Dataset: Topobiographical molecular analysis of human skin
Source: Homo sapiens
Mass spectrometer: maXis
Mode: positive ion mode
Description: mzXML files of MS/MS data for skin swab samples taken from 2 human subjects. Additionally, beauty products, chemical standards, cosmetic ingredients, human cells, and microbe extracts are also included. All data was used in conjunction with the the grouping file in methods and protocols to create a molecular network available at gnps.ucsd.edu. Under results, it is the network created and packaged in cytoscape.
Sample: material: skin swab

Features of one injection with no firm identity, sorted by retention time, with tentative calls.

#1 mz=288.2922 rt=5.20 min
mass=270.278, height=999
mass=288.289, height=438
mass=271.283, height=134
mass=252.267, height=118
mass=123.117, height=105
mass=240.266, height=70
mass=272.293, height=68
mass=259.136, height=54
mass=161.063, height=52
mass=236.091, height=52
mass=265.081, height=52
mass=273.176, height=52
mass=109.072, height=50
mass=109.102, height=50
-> Best ion formula, uncertain: C17H38NO2+. Estimated probability 0.57.
Peaks:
288.289 precursor
270.278 C17H36NO+
252.267 C17H34N+
240.266 C16H34N+
123.117 C9H15+
109.102 C8H13+

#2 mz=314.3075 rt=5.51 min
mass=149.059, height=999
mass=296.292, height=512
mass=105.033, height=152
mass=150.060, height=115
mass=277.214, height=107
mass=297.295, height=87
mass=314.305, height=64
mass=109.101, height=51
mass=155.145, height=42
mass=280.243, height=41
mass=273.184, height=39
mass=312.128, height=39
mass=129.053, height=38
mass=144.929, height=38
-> Ion formula C19H40NO2+; adduct and structure open.

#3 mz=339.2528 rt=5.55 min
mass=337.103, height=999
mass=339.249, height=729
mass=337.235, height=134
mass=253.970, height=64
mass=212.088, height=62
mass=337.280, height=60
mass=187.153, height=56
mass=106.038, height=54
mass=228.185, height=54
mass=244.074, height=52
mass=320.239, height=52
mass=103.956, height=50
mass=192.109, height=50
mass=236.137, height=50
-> Best ion formula, uncertain: C18H36NaO4+. A better scan would help confirm this.

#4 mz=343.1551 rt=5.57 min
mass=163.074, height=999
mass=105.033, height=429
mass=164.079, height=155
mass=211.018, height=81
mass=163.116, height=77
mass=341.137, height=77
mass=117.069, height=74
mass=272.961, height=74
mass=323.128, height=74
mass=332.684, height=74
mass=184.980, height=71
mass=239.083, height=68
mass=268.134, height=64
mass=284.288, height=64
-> Tentatively Di(propylene glycol) dibenzoate, CC(COCC(C)OC(=O)c1ccccc1)OC(=O)c1ccccc1 or a related isomer (C20H22O5, [M+H]+). A better scan would help confirm this. Estimated probability 0.66.
Peaks:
239.083 C19H11+
163.074 C10H11O2+
117.069 C9H9+
105.033 C7H5O+
Possible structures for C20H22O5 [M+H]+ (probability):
Di(propylene glycol) dibenzoate, CC(COCC(C)OC(=O)c1ccccc1)OC(=O)c1ccccc1, p=35%
3-(3-benzoyloxypropoxy)propyl benzoate, O=C(OCCCOCCCOC(=O)c1ccccc1)c1ccccc1, p=7%
2-(2-benzoyloxypropoxy)propyl benzoate, CC(COC(=O)c1ccccc1)OCC(C)OC(=O)c1ccccc1, p=6%
none of these, p=52%

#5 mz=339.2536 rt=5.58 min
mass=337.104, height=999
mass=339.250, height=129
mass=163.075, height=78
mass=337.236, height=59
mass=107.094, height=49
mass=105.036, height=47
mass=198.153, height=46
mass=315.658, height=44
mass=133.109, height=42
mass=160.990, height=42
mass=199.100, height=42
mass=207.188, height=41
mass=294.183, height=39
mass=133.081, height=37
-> Best ion formula, uncertain: C18H36NaO4+. A better scan would help confirm this. Some main peaks are unassigned, so the spectrum may be mixed.

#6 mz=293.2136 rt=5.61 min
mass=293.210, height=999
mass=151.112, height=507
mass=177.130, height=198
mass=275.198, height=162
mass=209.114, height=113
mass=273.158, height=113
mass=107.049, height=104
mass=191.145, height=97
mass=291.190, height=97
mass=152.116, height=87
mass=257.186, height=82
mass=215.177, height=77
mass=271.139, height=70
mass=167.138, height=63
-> Best ion formula, uncertain: C18H29O3+. Estimated probability 0.57.
Peaks:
293.210 precursor
275.198 C18H27O2+
257.186 C18H25O+
215.177 C16H23+
209.114 C12H17O3+
151.112 C10H15O+
107.049 C7H7O+

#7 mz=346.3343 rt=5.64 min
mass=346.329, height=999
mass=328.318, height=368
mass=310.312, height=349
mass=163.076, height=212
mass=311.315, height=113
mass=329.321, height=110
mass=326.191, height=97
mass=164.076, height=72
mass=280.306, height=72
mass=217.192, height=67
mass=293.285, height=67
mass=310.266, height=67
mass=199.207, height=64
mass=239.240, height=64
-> Best ion formula, uncertain: C20H44NO3+. A better scan would help confirm this.

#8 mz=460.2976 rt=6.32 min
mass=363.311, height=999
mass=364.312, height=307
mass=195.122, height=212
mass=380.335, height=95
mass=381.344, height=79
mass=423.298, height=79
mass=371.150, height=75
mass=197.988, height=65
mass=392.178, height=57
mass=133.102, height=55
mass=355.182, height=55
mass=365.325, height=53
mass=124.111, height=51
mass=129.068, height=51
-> Ion C20H46NO8S+, likely [M+NH4]+ of C20H42O8S; structure open. A better scan would help confirm this. Estimated probability 0.73.
Peaks:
363.311 C20H43O5+
195.122 C8H19O5+
133.102 C10H13+
129.068 C10H9+
Possible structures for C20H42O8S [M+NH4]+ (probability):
CCCCCCCCCCCCOCCOCCOCCOCCOS(=O)(=O)O, p=45%
none of these, p=55%

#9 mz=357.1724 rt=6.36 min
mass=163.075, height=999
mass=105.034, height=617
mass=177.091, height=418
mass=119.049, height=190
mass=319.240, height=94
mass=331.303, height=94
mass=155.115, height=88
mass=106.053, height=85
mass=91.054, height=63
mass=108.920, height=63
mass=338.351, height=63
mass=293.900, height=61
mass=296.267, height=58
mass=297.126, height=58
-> Ion C21H25O5+, likely [M+H]+ of C21H24O5; structure open. Estimated probability 0.77.
Peaks:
177.091 C11H13O2+
163.075 C10H11O2+
119.049 C8H7O+
105.034 C7H5O+
91.054 C7H7+

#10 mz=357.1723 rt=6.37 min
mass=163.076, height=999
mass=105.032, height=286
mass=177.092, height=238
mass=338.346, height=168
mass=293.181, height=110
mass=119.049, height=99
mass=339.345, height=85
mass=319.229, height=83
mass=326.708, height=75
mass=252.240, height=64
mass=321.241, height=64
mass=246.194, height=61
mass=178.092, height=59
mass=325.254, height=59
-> Best ion formula, uncertain: C21H25O5+. A better scan would help confirm this. Estimated probability 0.85.
Peaks:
177.092 C11H13O2+
163.076 C10H11O2+
119.049 C8H7O+
105.032 C7H5O+

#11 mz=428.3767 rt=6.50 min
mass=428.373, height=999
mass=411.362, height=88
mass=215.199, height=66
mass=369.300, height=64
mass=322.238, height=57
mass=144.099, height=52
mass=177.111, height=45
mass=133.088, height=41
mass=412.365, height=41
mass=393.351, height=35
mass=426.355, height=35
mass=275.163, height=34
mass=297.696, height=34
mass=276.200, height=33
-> Best ion formula, uncertain: C25H50NO4+. A better scan would help confirm this.

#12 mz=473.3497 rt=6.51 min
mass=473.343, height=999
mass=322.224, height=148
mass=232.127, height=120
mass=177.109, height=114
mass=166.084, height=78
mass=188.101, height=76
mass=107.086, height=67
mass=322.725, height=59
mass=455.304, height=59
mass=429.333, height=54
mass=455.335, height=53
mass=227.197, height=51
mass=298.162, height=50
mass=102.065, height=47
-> Best ion formula, uncertain: C26H49O7+. A better scan would help confirm this.

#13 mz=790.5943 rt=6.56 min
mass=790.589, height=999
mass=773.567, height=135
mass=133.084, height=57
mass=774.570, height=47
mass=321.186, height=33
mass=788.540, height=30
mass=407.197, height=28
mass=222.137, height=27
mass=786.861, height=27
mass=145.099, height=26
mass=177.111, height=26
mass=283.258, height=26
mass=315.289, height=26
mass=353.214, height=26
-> Best ion formula, uncertain: C39H84NO14+. A better scan would help confirm this.

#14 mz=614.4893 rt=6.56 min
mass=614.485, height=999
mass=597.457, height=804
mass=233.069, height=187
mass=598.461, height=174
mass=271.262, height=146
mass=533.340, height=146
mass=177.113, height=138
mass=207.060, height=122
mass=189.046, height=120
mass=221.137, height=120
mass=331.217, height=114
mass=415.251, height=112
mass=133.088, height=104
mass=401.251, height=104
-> Ion formula C31H68NO10+; adduct and structure open. A better scan would help confirm this.

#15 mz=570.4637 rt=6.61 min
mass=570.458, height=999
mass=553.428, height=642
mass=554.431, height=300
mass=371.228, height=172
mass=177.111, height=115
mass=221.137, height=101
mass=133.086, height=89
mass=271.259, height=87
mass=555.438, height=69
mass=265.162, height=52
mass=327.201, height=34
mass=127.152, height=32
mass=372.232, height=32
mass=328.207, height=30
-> Best ion formula, uncertain: C29H64NO9+. Estimated probability 0.62.
Peaks:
570.458 precursor
553.428 C29H61O9+
371.228 C16H35O9+
327.201 C14H31O8+
271.259 C17H35O2+
265.162 C12H25O6+
221.137 C10H21O5+
177.111 C8H17O4+
133.086 C6H13O3+
Possible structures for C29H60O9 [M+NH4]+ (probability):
CCCCCCCCCCCCCOCCOCCOCCOCCOCCOCCOCCOCCO, p=28%
CC(C)CCCCCCCCCCOCCOCCOCCOCCOCCOCCOCCOCCO, p=4%
none of these, p=68%
